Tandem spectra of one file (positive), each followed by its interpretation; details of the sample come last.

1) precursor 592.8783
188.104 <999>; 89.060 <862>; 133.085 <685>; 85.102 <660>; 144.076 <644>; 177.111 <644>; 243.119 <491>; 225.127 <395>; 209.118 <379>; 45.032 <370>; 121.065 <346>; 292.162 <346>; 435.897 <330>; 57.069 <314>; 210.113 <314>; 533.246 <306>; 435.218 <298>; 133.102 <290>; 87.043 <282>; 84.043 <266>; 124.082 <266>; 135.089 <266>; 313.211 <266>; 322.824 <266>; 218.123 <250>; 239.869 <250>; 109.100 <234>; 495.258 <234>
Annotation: By mass alone: 89.060 C4H9O2+, 85.102 C6H13+, 57.069 C4H9+. Possible markers: 89.060 (polyethylene glycol unit). No formula scored well. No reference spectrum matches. Observed at 1032 s.

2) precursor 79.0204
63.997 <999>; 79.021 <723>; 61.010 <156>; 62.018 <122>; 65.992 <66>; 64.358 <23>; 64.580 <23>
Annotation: The ion is C2H7OS+. Observed at 1136 s.
Structure candidates for C2H6OS [M+H]+, most likely first: Dimethyl sulfoxide, C[S+](C)[O-] (0.09); 2-Mercaptoethanol, OCCS (0.07); methylsulfanyloxymethane, COSC (0.04); C=S(C)O (0.04); 1-sulfanylethanol, CC(O)S (0.04); other (0.72)
Annotated peaks: 61.010 = C2H5S+ loss of H2O; 79.021 = precursor

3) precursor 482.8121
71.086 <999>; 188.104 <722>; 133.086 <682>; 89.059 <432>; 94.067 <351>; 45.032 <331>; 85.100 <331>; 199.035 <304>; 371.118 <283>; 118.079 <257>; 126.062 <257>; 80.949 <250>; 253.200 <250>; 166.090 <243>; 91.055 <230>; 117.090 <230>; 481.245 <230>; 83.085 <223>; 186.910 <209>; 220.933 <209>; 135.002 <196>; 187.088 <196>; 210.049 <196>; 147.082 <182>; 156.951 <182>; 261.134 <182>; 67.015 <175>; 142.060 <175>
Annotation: By mass alone: 142.060 C5H8N3O2+, 91.055 C7H7+, 89.059 C4H9O2+, 83.085 C6H11+, 71.086 C5H11+. Possible markers: 91.055 (benzyl or tropylium), 89.059 (polyethylene glycol unit). No formula scored well. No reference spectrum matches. Observed at 1037 s.

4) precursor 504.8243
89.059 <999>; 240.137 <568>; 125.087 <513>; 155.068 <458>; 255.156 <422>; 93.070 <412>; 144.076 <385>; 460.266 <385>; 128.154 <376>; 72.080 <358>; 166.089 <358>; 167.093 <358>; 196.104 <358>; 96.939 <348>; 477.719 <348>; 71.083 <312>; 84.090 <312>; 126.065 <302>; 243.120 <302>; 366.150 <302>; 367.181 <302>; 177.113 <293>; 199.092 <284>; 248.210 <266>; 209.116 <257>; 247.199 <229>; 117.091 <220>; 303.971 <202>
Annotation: By mass alone: 144.076 C5H10N3O2+, 93.070 C7H9+, 72.080 C4H10N+. No formula scored well. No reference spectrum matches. Observed at 1033 s.

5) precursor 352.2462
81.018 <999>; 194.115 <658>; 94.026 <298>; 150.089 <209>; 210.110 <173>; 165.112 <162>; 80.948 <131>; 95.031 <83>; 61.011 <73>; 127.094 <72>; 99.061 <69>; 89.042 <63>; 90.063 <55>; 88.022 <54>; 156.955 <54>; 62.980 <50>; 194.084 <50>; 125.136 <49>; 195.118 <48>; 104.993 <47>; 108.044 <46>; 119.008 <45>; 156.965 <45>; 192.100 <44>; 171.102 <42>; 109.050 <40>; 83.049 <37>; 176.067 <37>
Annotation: Ion C18H35NNaO4+, likely [M+Na]+ of C18H35NO4; structure open. Observed at 1119 s.
Structure candidates for C18H35NO4 [M+Na]+, most likely first: CCCCCCCCC1OOC(CCCCCCCC(N)=O)O1 (in silico) (0.19); other (0.81)
Annotated peaks: 81.018 = CH5O4+; 94.026 = C3H5NNaO+; 108.044 = C6H6NO+; 150.089 = C7H13NNaO+; 165.112 = C7H17O4+; 171.102 = C9H15O3+; 192.100 = C9H15NNaO2+; 194.115 = C9H17NNaO2+; 210.110 = C9H17NNaO3+

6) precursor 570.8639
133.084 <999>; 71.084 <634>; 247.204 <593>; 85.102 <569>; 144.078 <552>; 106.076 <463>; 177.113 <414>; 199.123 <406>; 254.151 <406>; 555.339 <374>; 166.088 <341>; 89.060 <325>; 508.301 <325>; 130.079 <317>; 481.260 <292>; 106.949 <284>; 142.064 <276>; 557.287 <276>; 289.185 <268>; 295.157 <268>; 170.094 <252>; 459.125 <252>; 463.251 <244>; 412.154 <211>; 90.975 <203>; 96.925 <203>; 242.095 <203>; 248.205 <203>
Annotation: By mass alone: 89.060 C4H9O2+, 85.102 C6H13+. Possible markers: 89.060 (polyethylene glycol unit). No formula scored well. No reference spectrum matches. Observed at 1032 s.

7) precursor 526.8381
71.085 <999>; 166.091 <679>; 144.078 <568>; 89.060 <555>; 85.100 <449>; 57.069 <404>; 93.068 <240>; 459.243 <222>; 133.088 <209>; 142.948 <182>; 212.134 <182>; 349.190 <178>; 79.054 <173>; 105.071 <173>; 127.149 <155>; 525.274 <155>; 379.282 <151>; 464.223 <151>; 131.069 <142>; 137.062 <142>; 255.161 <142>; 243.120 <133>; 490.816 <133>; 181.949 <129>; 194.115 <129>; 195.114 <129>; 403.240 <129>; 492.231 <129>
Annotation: Mass differences fit 2 H2O to 490.816. By mass alone: 105.071 C8H9+, 89.060 C4H9O2+, 85.100 C6H13+, 79.054 C6H7+, 71.085 C5H11+. Possible markers: 89.060 (polyethylene glycol unit). No formula scored well. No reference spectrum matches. Observed at 1033 s.

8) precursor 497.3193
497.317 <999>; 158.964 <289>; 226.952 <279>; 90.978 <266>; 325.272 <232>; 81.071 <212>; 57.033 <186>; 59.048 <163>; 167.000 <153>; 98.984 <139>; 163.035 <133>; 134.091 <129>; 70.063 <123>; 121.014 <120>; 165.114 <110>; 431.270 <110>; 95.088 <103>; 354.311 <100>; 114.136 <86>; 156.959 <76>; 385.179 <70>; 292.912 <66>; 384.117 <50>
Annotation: By mass alone: 81.071 C6H9+, 57.033 C3H5O+. No formula scored well. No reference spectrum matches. Observed at 1085 s.

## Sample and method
Organism or sample type: Pseudomonas aeruginosa
MS platform: timsTOF Pro
Study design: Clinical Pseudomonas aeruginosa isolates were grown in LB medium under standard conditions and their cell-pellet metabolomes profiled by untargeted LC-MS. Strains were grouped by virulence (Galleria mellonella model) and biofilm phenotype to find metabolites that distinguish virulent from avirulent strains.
Run details: time: grown to OD600 about 2; extract: methanol; material: bacterial cell pellet; method: reversed-phase C18 LC-MS, ESI positive, timsTOF Pro; medium: LB medium; strain: isolate MHH17767
Study: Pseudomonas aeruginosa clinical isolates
